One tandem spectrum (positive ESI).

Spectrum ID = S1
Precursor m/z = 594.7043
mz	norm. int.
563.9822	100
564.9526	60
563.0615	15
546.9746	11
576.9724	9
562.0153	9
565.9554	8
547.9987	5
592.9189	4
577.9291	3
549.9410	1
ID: Reads as inorganic or metal-containing ion. Retention time: 8.3 min.

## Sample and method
Sample origin: Fungi
Mass spectrometer: amaZon X
Preparation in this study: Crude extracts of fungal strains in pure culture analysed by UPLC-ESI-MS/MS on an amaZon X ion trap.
Material: crude extract of pure fungal culture
Setting: root endosphere isolate
Method: UPLC-ESI-MS/MS, amaZon X
Title: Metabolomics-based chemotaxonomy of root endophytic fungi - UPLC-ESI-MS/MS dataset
Keywords: Endophytes, Fungi
